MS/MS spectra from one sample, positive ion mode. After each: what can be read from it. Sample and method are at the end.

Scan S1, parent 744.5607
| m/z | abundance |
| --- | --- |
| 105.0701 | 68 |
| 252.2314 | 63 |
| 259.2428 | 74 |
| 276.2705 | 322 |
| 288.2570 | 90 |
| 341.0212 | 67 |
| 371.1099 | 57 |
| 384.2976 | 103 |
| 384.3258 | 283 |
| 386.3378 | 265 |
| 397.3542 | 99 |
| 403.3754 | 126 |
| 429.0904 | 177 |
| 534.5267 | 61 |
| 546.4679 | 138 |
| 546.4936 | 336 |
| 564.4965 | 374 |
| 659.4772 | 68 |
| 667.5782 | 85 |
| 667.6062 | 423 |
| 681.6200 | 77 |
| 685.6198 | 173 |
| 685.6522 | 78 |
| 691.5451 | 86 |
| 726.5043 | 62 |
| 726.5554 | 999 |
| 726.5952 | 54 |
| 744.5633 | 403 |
C41H78NO10+; most likely C41H77NO10 as [M+H]+. No structure assigned. Elutes at 10.3 min.
Fragment ions: 105.0701: C8H9+; 252.2314: C16H30NO+; 259.2428: C19H31+; 276.2705: C19H34N+; 288.2570: C16H34NO3+; 384.3258: C26H42NO+; 534.5267: C35H68NO2+; 546.4936: C35H64NO3+; 564.4965: C35H66NO4+; 659.4772: C36H67O10+ loss of C5H11N; 726.5554: C41H76NO9+ loss of H2O; 744.5633: C41H78NO10+ (precursor)

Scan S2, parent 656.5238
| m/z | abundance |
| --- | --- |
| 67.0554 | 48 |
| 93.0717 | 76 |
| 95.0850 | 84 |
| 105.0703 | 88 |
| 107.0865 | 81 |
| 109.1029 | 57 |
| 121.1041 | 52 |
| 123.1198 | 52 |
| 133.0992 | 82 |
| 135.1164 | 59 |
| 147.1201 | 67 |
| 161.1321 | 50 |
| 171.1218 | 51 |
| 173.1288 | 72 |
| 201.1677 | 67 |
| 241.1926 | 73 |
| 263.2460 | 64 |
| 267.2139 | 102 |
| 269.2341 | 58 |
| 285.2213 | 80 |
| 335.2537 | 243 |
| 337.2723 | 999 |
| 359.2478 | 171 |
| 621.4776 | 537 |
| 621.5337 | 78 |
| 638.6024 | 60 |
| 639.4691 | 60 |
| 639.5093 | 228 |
Best ion formula, uncertain: C41H70NO5+. Elutes at 10.6 min.
Fragment ions: 67.0554: C5H7+; 93.0717: C7H9+; 95.0850: C7H11+; 105.0703: C8H9+; 107.0865: C8H11+; 109.1029: C8H13+; 135.1164: C10H15+; 161.1321: C12H17+; 267.2139: C20H27+; 285.2213: C20H29O+; 337.2723: C21H37O3+

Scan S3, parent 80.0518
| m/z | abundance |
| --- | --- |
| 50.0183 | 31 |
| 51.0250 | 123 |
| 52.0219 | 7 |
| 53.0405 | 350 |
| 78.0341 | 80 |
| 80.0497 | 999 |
The ion is C5H6N+. Elutes at 10.4 min.

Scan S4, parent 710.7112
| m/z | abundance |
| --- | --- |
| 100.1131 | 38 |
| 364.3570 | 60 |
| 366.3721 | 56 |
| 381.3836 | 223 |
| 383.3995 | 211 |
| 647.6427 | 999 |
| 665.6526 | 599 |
Neutral losses: C2H7N to 665.6526. Tentative formulas, best first: C49H92NO+, score 0.16. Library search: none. Elutes at 10.5 min.

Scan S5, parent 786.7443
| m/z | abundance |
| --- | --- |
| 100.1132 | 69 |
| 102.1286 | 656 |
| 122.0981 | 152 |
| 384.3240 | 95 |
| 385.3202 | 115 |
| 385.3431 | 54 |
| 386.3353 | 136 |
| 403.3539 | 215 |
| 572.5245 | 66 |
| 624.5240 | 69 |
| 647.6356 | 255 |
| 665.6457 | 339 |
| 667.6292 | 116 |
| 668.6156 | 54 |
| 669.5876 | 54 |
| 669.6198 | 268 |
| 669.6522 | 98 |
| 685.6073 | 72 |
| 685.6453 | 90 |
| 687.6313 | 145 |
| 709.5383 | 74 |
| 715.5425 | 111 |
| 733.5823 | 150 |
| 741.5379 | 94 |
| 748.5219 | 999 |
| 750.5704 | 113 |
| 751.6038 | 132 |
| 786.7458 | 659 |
Small ions: 122.0981 C8H12N+, 102.1286 C6H16N+, 100.1132 C6H14N+. No formula scored well. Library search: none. Elutes at 10.5 min.

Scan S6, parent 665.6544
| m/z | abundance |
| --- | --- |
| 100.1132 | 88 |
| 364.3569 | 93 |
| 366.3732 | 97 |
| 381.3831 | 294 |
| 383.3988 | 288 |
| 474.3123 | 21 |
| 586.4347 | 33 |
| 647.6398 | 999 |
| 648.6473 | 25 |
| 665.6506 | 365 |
C42H85N2O3+; most likely C42H84N2O3 as [M+H]+. No structure assigned. Elutes at 10.5 min.

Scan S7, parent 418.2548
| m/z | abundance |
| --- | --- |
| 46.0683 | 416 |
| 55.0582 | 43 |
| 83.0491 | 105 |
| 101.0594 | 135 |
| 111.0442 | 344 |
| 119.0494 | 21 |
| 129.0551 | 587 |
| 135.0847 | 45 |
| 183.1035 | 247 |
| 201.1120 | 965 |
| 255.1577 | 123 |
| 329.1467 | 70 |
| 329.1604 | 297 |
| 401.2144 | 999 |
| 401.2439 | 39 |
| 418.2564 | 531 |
Tentative formulas, best first: C19H36N3O7+, score 0.11. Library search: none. Elutes at 10.3 min.

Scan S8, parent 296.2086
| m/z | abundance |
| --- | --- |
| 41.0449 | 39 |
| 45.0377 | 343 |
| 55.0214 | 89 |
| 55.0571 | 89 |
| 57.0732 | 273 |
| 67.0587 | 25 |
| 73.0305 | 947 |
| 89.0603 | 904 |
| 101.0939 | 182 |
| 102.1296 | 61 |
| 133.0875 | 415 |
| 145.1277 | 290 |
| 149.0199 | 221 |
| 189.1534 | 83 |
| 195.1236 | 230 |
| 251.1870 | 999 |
Neutral losses: CH3NO to 251.1870. Small ions: 102.1296 C6H16N+, 89.0603 C4H9O2+. Often a marker: 89.0603 (polyethylene glycol unit); isomers are possible. No formula scored well. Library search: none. Elutes at 10.4 min.

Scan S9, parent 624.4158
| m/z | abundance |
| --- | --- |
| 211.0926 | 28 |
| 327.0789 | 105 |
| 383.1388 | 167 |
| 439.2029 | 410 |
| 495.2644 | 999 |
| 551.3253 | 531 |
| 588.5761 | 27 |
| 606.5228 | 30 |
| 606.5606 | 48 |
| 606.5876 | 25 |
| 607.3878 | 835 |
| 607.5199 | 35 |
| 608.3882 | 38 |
Best ion formula, uncertain: C38H59NO4P+. Elutes at 10.4 min.
Fragment ions: 383.1388: C22H24O4P+; 439.2029: C26H32O4P+; 495.2644: C30H40O4P+; 551.3253: C34H48O4P+ loss of C4H11N; 607.3878: C38H56O4P+ loss of NH3
Ranked candidates for C38H55O4P [M+NH4]+: CC(C)(C)c1ccc(OP(=O)(Oc2ccc(C(C)(C)C)cc2C(C)(C)C)Oc2ccc(C(C)(C)C)cc2C(C)(C)C)cc1 (in silico): 15%; none of these: 85%

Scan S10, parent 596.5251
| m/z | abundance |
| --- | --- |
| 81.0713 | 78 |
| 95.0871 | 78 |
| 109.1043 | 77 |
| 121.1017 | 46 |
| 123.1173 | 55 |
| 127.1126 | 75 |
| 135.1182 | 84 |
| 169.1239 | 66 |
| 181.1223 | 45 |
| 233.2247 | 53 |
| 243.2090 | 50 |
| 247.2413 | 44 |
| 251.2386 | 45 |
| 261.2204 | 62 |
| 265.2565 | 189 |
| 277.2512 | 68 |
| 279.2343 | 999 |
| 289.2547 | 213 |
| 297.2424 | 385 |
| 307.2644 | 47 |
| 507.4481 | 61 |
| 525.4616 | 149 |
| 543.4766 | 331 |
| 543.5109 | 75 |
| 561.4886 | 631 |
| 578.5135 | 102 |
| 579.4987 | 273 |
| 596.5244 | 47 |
Best ion formula, uncertain: C36H70NO5+. This scan alone may not settle the call. Elutes at 10.5 min.
Fragment ions: 81.0713: C6H9+; 95.0871: C7H11+; 121.1017: C9H13+; 123.1173: C9H15+; 127.1126: C8H15O+; 135.1182: C10H15+; 169.1239: C10H17O2+; 181.1223: C11H17O2+; 247.2413: C18H31+; 251.2386: C17H31O+; 261.2204: C18H29O+; 277.2512: C19H33O+; 279.2343: C18H31O2+; 289.2547: C20H33O+; 297.2424: C18H33O3+; 307.2644: C20H35O2+; 543.4766: C36H63O3+ loss of 2 H2O + NH3; 561.4886: C36H65O4+ loss of H2O + NH3; 578.5135: C36H68NO4+ loss of H2O; 579.4987: C36H67O5+ loss of NH3; 596.5244: C36H70NO5+ (precursor)

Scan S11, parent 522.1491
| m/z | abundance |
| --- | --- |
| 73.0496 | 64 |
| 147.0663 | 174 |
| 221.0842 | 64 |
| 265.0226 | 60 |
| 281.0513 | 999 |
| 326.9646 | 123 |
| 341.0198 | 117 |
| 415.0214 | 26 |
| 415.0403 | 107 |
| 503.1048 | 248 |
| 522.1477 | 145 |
Reads as siloxane background ion. Elutes at 10.3 min.

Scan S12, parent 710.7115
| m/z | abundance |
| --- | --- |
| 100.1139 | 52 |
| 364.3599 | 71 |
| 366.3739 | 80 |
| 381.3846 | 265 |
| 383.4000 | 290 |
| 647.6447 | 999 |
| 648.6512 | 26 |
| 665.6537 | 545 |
Neutral losses: C2H7N to 665.6537. Small ions: 100.1139 C6H14N+. Tentative formulas, best first: C49H92NO+, score 0.20. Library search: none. Elutes at 10.5 min.

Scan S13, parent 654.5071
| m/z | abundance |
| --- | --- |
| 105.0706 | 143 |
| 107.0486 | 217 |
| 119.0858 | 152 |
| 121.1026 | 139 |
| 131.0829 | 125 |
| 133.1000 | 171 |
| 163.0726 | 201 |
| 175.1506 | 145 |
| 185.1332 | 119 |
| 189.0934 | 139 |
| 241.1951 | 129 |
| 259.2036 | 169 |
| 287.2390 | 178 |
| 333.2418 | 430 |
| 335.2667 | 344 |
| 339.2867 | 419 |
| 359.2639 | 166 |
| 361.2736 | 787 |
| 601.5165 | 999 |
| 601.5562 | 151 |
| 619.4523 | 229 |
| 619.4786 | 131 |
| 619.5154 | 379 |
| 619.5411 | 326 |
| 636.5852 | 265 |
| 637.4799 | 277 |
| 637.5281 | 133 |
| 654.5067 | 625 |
Best ion formula, uncertain: C41H68NO5+. Elutes at 10.3 min.

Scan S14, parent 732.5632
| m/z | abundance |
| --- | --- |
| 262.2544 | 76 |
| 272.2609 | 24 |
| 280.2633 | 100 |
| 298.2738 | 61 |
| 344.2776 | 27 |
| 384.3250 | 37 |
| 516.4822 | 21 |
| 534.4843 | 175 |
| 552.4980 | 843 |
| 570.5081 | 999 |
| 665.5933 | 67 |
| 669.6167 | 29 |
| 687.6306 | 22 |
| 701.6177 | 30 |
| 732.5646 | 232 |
Tentatively the lipid HexCer 34:1;O4 (C40H77NO10, [M+H]+). Elutes at 10.4 min.
Fragment ions: 262.2544: C18H32N+; 280.2633: C18H34NO+; 298.2738: C18H36NO2+; 552.4980: C34H66NO4+; 570.5081: C34H68NO5+; 732.5646: C40H78NO10+ (precursor)

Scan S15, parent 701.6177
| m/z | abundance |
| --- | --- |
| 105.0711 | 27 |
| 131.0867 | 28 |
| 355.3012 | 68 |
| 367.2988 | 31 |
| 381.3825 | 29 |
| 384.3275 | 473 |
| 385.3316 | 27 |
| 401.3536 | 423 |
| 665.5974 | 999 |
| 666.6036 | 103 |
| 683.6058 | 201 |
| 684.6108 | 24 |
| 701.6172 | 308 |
Tentatively CCCCCCC(O)CCCCCCCCCCC(=O)NCc1cccc(CNC(=O)CCCCCCCCCCC(O)CCCCCC)c1 or a related isomer (C44H80N2O4, [M+H]+). Class: Fatty Acyls. Elutes at 10.3 min.
Fragment ions: 355.3012: C25H39O+; 384.3275: C26H42NO+; 401.3536: C26H45N2O+; 665.5974: C44H77N2O2+ loss of 2 H2O; 683.6058: C44H79N2O3+ loss of H2O; 701.6172: C44H81N2O4+ (precursor)
Ranked candidates for C44H80N2O4 [M+H]+: CCCCCCC(O)CCCCCCCCCCC(=O)NCc1cccc(CNC(=O)CCCCCCCCCCC(O)CCCCCC)c1: 55%; CCCCCCC(O)CCCCCCCCCCC(=O)NCc1ccc(CNC(=O)CCCCCCCCCCC(O)CCCCCC)cc1: 5%; none of these: 40%

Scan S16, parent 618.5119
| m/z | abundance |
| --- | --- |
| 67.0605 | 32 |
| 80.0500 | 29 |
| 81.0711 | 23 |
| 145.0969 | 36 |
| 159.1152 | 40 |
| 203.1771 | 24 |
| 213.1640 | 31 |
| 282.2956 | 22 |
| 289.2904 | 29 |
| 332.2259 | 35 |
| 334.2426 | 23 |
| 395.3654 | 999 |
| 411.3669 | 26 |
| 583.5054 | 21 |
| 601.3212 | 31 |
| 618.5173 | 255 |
Best ion formula, uncertain: C38H68NO5+. This scan alone may not settle the call. Elutes at 10.4 min.
Fragment ions: 395.3654: C29H47+; 618.5173: C38H68NO5+ (precursor)

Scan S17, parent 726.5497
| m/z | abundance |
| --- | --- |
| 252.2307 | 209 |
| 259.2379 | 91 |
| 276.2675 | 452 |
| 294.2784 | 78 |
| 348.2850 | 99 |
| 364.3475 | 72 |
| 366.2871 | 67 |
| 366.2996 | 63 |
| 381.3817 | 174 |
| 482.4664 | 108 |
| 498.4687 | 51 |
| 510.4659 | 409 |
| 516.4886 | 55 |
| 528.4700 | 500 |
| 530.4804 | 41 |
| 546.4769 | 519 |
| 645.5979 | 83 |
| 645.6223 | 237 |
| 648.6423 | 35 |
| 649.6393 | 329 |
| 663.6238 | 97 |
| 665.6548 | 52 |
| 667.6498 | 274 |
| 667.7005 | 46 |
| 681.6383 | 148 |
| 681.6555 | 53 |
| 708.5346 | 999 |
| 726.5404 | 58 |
The ion is C41H76NO9+. Elutes at 10.5 min.
Fragment ions: 252.2307: C16H30NO+; 276.2675: C19H34N+; 294.2784: C19H36NO+; 366.2871: C18H40NO6+; 366.2996: C22H40NO3+; 498.4687: C34H60NO+; 530.4804: C31H64NO5+; 546.4769: C31H64NO6+

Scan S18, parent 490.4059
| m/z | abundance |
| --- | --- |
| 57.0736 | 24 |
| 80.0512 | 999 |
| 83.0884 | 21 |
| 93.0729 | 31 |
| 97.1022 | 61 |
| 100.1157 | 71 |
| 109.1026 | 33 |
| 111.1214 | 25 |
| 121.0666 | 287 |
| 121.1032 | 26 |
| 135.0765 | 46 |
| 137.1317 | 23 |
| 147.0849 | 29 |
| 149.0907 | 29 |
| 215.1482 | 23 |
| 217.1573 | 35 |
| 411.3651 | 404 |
Best ion formula, uncertain: C34H52NO+. Elutes at 10.4 min.
Fragment ions: 80.0512: C5H6N+; 97.1022: C7H13+; 121.0666: C8H9O+; 411.3651: C29H47O+ loss of C5H5N

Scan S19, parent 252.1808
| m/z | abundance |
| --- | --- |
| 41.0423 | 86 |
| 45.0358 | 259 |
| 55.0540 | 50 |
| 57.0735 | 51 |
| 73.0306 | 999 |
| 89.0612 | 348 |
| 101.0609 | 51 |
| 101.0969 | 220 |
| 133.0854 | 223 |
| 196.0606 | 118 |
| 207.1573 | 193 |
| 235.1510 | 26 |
The ion is C11H26NO5+. Another ion of the same compound would help confirm this. Some main peaks are unassigned, so the spectrum may be mixed. Elutes at 10.3 min.

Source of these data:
Source given for the study: unidentified soil organisms
Acquired on: TripleTOF 5600
Run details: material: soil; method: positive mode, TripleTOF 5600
Data set: Nitrogen deposition soil samples
Keywords: untargeted soil metabolomics
Repository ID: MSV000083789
